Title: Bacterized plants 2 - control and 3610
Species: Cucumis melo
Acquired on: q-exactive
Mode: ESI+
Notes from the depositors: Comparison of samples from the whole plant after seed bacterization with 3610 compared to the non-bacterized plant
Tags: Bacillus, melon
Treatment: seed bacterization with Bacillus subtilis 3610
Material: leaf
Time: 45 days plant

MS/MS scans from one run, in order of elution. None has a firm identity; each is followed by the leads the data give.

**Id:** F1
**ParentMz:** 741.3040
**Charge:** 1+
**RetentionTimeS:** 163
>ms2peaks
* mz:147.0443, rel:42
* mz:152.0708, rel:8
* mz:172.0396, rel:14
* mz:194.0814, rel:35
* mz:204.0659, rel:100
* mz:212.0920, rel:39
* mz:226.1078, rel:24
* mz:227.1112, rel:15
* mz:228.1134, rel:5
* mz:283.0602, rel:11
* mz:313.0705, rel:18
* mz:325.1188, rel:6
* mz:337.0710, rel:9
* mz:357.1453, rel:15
By mass alone: 152.0708 C8H10NO2+.

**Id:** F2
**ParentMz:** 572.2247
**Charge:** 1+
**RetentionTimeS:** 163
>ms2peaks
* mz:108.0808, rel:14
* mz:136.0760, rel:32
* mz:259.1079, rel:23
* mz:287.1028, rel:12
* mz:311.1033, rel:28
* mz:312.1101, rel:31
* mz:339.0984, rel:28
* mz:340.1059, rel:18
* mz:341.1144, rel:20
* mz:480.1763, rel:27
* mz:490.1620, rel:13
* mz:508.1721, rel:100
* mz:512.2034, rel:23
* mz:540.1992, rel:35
Losses from the precursor: CH4O to 540.1992, C2H4O2 to 512.2034. By mass alone: 136.0760 C8H10NO+, 108.0808 C7H10N+. Often a marker: 136.0760 (tyrosine immonium); isomers are possible. Formula candidates: C28H34N3O10+ (score 0.30, explains 100%).

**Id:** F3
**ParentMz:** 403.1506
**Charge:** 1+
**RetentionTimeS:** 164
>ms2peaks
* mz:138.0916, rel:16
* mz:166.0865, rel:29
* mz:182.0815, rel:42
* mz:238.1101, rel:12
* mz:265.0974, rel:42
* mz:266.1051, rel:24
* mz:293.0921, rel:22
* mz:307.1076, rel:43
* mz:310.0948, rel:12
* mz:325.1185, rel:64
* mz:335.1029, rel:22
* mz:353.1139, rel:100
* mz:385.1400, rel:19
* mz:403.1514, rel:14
Tentative composition C20H23N2O7+. This scan alone may not settle the call.
Peak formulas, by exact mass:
  403.1514 = precursor
  385.1400 = C20H21N2O6+ (H2O lost)
  353.1139 = C19H17N2O5+ (CH6O2 lost)
  335.1029 = C19H15N2O4+ (CH8O3 lost)
  325.1185 = C18H17N2O4+ (C2H6O3 lost)
  310.0948 = C17H14N2O4+•
  307.1076 = C18H15N2O3+ (C2H8O4 lost)
  293.0921 = C17H13N2O3+
  266.1051 = C16H14N2O2+•
  265.0974 = C16H13N2O2+
  238.1101 = C15H14N2O+•
  182.0815 = C9H12NO3+
  166.0865 = C9H12NO2+
  138.0916 = C8H12NO+

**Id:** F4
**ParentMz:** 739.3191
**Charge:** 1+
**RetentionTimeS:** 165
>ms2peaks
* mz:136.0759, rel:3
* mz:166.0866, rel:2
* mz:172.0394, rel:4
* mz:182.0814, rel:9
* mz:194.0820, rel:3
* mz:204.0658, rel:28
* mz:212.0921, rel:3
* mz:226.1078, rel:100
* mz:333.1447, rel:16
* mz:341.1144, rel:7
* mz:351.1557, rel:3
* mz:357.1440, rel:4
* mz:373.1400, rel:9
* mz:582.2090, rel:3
Formula candidates: C37H47N4O12+ (score 0.09, explains 100%).

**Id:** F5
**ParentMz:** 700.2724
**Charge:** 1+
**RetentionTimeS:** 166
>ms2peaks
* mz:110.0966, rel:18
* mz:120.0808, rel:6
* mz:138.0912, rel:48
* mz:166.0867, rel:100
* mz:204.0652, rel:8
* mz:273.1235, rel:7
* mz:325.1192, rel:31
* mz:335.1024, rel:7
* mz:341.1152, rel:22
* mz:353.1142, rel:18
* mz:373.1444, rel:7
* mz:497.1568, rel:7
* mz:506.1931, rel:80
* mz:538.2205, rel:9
Tentative composition C34H42N3O13+.
Peak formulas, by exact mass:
  506.1931 = C27H28N3O7+
  497.1568 = C25H25N2O9+
  373.1444 = C24H21O4+
  353.1142 = C19H17N2O5+
  341.1152 = C21H15N3O2+•
  335.1024 = C19H15N2O4+
  325.1192 = C18H17N2O4+
  273.1235 = C15H17N2O3+
  204.0652 = C11H10NO3+
  166.0867 = C9H12NO2+
  138.0912 = C8H12NO+
  120.0808 = C8H10N+
  110.0966 = C7H12N+

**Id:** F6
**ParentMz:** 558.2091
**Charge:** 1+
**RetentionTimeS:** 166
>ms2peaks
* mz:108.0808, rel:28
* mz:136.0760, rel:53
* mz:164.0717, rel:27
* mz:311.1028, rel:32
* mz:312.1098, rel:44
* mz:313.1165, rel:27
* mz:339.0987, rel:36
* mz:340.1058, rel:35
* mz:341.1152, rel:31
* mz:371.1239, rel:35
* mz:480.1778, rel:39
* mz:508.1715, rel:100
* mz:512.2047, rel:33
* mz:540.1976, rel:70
Losses from the precursor: H2O to 540.1976, CH2O2 to 512.2047. By mass alone: 136.0760 C8H10NO+, 108.0808 C7H10N+. Often a marker: 136.0760 (tyrosine immonium); isomers are possible.

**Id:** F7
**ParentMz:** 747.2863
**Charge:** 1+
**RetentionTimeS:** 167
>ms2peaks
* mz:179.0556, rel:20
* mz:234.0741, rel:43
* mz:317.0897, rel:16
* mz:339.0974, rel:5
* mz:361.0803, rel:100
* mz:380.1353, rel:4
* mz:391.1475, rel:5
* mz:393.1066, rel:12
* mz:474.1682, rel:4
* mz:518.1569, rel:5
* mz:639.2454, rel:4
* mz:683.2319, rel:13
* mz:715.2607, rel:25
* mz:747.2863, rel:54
Tentative composition C36H44N4NaO12+. This ion alone may not settle the call.
Peak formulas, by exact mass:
  747.2863 = precursor
  715.2607 = C35H40N4NaO11+ (CH4O lost)
  518.1569 = C27H24N3O8+
  474.1682 = C29H25NNaO4+
  393.1066 = C19H18N2NaO6+
  380.1353 = C18H22NO8+
  361.0803 = C18H14N2NaO5+
  339.0974 = C18H15N2O5+
  317.0897 = C17H14N2NaO3+
  234.0741 = C10H13NNaO4+

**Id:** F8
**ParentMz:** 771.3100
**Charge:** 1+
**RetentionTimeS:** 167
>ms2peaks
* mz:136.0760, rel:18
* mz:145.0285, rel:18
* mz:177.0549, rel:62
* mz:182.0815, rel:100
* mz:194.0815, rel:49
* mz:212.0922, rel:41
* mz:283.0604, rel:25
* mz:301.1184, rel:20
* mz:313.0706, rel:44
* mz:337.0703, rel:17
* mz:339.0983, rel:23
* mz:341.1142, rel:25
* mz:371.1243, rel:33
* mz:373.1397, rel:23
By mass alone: 136.0760 C8H10NO+. Often a marker: 136.0760 (tyrosine immonium); isomers are possible.

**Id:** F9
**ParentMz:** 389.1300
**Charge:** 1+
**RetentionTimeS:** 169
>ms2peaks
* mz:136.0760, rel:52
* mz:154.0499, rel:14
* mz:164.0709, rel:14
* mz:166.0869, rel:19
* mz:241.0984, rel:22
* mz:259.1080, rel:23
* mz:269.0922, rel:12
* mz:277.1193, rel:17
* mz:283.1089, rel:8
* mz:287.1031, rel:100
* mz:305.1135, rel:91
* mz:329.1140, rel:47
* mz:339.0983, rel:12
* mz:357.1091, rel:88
By mass alone: 166.0869 C9H12NO2+, 154.0499 C7H8NO3+, 136.0760 C8H10NO+. Often a marker: 136.0760 (tyrosine immonium); isomers are possible.

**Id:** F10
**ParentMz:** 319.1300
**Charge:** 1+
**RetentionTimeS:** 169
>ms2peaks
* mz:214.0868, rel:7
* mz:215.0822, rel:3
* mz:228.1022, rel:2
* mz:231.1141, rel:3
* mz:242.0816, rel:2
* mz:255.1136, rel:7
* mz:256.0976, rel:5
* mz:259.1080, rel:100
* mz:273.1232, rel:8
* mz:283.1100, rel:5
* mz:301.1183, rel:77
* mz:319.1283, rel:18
C16H19N2O5+; most likely C16H18N2O5 as [M+H]+. No structure assigned.
Peak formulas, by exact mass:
  319.1283 = precursor
  301.1183 = C16H17N2O4+ (H2O lost)
  273.1232 = C15H17N2O3+ (CH2O2 lost)
  259.1080 = C14H15N2O3+ (C2H4O2 lost)
  256.0976 = C15H14NO3+ (CH5NO2 lost)
  255.1136 = C15H15N2O2+ (CH2O2 + H2O lost)
  214.0868 = C13H12NO2+

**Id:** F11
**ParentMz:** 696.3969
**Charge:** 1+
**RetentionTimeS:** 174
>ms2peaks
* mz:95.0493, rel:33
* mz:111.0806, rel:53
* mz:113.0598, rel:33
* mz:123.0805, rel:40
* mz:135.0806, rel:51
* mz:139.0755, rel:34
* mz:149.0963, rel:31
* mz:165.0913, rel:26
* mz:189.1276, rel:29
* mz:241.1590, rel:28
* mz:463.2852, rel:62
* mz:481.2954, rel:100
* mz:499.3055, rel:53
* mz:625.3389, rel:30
C36H58NO12+; most likely C36H54O12 as [M+NH4]+. No structure assigned. Likely class: Steroids and steroid derivatives.
Structure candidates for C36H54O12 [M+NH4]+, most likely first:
  arvenin III, CC(C)(O)C=CC(=O)C(C)(O)C1C(O)CC2(C)C3CC=C4C(CC(OC5OC(CO)C(O)C(O)C5O)C(=O)C4(C)C)C3(C)C(=O)CC12C: 0.12
  none of these: 0.88
Peak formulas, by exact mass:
  625.3389 = C36H49O9+ (H9NO3 lost)
  499.3055 = C30H43O6+
  241.1590 = C17H21O+
  189.1276 = C13H17O+
  165.0913 = C10H13O2+
  149.0963 = C10H13O+
  139.0755 = C8H11O2+
  135.0806 = C9H11O+
  123.0805 = C8H11O+
  113.0598 = C6H9O2+
  111.0806 = C7H11O+
  95.0493 = C6H7O+

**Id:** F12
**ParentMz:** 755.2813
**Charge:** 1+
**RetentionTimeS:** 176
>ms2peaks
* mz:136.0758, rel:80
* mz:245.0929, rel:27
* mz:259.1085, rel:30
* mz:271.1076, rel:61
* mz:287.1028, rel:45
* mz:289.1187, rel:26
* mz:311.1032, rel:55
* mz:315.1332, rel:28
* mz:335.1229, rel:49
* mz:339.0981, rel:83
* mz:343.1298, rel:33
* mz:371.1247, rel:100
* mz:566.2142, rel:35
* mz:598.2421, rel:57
By mass alone: 136.0758 C8H10NO+. Often a marker: 136.0758 (tyrosine immonium); isomers are possible.

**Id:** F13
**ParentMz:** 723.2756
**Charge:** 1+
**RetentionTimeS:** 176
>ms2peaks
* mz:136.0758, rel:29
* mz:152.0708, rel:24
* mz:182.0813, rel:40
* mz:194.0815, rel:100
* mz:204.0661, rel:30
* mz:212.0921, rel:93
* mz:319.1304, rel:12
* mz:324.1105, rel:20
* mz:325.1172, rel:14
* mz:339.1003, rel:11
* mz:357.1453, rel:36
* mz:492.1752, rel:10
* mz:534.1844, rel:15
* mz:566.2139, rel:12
By mass alone: 152.0708 C8H10NO2+, 136.0758 C8H10NO+. Often a marker: 136.0758 (tyrosine immonium); isomers are possible.

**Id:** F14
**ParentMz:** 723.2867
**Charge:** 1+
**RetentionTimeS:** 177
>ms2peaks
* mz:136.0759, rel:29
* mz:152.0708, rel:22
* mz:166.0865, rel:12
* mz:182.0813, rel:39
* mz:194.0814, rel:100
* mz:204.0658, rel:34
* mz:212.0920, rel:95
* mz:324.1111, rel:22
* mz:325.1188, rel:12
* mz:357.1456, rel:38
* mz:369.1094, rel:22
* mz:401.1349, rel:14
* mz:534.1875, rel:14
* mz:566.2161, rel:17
By mass alone: 166.0865 C9H12NO2+, 152.0708 C8H10NO2+, 136.0759 C8H10NO+. Often a marker: 136.0759 (tyrosine immonium); isomers are possible.

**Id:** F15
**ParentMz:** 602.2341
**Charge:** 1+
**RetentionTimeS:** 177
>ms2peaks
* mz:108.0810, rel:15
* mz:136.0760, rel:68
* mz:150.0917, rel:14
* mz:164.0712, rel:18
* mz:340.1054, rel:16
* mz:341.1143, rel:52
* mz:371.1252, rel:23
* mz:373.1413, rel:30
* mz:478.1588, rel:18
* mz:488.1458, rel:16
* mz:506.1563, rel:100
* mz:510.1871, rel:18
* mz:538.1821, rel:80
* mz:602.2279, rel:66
By mass alone: 150.0917 C9H12NO+, 136.0760 C8H10NO+, 108.0810 C7H10N+. Often a marker: 136.0760 (tyrosine immonium); isomers are possible.

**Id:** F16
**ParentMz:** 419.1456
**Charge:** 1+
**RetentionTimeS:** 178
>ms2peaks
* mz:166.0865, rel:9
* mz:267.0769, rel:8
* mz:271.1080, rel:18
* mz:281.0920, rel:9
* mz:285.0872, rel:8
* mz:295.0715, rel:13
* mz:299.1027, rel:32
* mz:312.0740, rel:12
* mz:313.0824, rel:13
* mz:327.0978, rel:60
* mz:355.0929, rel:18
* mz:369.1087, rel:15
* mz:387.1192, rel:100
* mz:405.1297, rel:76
Tentative composition C20H23N2O8+.
Peak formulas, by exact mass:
  405.1297 = C19H21N2O8+ (CH2 lost)
  387.1192 = C19H19N2O7+ (CH4O lost)
  369.1087 = C19H17N2O6+ (CH6O2 lost)
  355.0929 = C18H15N2O6+ (C2H8O2 lost)
  327.0978 = C17H15N2O5+ (C3H8O3 lost)
  313.0824 = C16H13N2O5+
  312.0740 = C16H12N2O5+•
  299.1027 = C16H15N2O4+
  285.0872 = C15H13N2O4+
  281.0920 = C16H13N2O3+
  271.1080 = C15H15N2O3+
  267.0769 = C15H11N2O3+
  166.0865 = C9H12NO2+

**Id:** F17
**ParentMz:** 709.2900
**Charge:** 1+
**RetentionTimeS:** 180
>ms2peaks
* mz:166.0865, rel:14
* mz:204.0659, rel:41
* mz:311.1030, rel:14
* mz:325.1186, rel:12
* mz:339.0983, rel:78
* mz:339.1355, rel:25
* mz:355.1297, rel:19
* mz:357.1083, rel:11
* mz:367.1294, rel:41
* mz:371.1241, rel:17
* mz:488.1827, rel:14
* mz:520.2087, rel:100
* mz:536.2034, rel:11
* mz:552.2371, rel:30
By mass alone: 166.0865 C9H12NO2+.

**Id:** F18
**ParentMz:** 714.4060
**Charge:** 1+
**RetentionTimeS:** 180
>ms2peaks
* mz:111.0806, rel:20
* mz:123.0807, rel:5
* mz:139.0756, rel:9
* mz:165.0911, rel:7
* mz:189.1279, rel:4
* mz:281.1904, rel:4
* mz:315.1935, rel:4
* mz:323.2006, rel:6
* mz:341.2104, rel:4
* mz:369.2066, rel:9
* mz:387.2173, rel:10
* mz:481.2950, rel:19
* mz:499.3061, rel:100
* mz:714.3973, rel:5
The ion is C36H60NO13+. Much of the strong signal is not assigned to this ion.

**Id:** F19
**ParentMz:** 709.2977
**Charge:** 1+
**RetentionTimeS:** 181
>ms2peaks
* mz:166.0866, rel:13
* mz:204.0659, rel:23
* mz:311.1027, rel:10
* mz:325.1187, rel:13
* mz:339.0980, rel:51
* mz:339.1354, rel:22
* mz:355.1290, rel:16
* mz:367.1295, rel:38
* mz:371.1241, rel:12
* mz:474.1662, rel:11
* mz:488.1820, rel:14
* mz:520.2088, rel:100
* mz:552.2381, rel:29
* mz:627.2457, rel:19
By mass alone: 166.0866 C9H12NO2+.

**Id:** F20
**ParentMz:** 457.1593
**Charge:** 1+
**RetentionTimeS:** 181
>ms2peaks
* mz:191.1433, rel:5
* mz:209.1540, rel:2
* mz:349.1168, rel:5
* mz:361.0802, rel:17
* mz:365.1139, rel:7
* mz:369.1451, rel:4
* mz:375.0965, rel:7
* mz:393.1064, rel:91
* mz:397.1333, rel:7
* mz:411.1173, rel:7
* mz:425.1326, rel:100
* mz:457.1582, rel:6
Tentative composition C21H26N2NaO8+. This ion alone may not settle the call.
Peak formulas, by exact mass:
  457.1582 = precursor
  425.1326 = C20H22N2NaO7+ (CH4O lost)
  411.1173 = C19H20N2NaO7+ (C2H6O lost)
  365.1139 = C20H17N2O5+ (CH9NaO3 lost)
  349.1168 = C18H18N2NaO4+
  191.1433 = C13H19O+

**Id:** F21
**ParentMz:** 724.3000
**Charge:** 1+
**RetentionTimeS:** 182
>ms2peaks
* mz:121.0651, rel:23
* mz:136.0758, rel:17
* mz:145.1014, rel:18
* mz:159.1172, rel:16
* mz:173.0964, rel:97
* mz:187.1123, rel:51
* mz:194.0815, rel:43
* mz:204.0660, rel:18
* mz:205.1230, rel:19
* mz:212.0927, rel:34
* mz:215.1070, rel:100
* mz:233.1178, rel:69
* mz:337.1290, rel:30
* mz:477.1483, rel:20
Tentative composition C31H50NO18+.
Peak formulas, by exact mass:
  477.1483 = C19H27NO13+•
  337.1290 = C17H21O7+
  233.1178 = C14H17O3+
  215.1070 = C14H15O2+
  212.0927 = C10H14NO4+
  205.1230 = C13H17O2+
  204.0660 = C11H10NO3+
  194.0815 = C10H12NO3+
  187.1123 = C13H15O+
  173.0964 = C12H13O+
  159.1172 = C12H15+
  145.1014 = C11H13+
  121.0651 = C8H9O+

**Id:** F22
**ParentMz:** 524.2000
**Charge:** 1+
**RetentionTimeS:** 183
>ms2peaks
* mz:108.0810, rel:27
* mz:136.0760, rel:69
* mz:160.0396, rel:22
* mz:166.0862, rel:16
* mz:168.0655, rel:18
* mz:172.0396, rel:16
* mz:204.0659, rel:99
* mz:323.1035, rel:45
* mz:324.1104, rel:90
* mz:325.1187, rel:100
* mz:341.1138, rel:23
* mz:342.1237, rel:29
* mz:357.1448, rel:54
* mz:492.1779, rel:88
By mass alone: 168.0655 C8H10NO3+, 136.0760 C8H10NO+, 108.0810 C7H10N+. Often a marker: 136.0760 (tyrosine immonium); isomers are possible.

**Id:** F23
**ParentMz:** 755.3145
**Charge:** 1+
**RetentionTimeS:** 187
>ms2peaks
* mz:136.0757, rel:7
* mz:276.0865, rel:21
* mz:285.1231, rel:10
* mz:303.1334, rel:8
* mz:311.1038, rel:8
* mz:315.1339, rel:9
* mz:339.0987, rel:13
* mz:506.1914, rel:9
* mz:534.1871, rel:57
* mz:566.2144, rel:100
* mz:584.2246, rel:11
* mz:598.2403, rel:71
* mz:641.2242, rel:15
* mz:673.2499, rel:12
By mass alone: 136.0757 C8H10NO+. Formula candidates: C37H47N4O13+ (score 0.08, explains 97%).

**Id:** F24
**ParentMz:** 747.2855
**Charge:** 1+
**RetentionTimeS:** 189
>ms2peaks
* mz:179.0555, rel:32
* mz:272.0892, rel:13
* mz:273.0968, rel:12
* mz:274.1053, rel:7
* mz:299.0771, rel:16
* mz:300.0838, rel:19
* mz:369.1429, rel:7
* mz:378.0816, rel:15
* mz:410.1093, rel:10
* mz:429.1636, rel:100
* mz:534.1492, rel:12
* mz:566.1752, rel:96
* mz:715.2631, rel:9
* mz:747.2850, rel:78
Tentative composition C37H47O16+. This ion alone may not settle the call.

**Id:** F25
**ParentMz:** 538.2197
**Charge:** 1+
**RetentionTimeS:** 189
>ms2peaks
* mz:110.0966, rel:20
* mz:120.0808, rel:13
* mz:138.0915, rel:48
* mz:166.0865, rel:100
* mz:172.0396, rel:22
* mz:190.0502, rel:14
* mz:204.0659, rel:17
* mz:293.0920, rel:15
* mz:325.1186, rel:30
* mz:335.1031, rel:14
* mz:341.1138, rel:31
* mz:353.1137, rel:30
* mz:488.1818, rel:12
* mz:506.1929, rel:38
C28H32N3O8+; most likely C28H31N3O8 as [M+H]+. No structure assigned.
Peak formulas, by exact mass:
  506.1929 = C27H28N3O7+ (CH4O lost)
  488.1818 = C27H26N3O6+ (CH6O2 lost)
  353.1137 = C19H17N2O5+
  341.1138 = C18H17N2O5+
  335.1031 = C19H15N2O4+
  325.1186 = C18H17N2O4+
  293.0920 = C17H13N2O3+
  204.0659 = C11H10NO3+
  190.0502 = C10H8NO3+
  172.0396 = C10H6NO2+
  166.0865 = C9H12NO2+
  138.0915 = C8H12NO+
  120.0808 = C8H10N+
  110.0966 = C7H12N+

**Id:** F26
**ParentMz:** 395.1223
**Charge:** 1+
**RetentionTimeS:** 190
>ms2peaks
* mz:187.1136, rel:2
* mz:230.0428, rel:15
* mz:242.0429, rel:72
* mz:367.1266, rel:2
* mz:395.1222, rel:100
C19H20N2NaO6+; most likely C19H20N2O6 as [M+Na]+. No structure assigned. This ion alone may not settle the call.
Peak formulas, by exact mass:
  395.1222 = precursor
  242.0429 = C11H9NNaO4+
  230.0428 = C10H9NNaO4+

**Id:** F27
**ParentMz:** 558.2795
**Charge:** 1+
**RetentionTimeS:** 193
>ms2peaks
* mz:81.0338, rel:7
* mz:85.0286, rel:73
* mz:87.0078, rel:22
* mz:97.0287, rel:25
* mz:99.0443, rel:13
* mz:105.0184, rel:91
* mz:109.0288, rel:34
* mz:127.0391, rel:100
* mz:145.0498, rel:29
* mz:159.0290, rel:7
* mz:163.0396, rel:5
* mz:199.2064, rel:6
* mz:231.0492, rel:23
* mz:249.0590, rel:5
By mass alone: 159.0290 C6H7O5+, 145.0498 C6H9O4+, 127.0391 C6H7O3+, 109.0288 C6H5O2+, 105.0184 C3H5O4+, 99.0443 C5H7O2+, 97.0287 C5H5O2+, 87.0078 C3H3O3+, 85.0286 C4H5O2+, 81.0338 C5H5O+.

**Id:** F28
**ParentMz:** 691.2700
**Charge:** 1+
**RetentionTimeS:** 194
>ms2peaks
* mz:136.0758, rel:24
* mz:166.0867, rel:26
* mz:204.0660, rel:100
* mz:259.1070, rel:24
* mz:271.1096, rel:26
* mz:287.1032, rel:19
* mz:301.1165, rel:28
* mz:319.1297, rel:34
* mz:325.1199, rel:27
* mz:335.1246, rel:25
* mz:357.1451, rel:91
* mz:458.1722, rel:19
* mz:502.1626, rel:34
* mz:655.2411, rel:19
By mass alone: 166.0867 C9H12NO2+, 136.0758 C8H10NO+. Often a marker: 136.0758 (tyrosine immonium); isomers are possible.

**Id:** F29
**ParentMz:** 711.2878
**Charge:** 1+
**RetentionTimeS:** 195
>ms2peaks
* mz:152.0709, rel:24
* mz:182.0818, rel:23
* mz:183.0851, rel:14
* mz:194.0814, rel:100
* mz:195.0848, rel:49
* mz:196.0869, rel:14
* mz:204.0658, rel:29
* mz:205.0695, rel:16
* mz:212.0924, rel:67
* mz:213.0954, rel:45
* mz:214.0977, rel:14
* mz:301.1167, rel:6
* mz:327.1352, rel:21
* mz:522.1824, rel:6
By mass alone: 152.0709 C8H10NO2+.
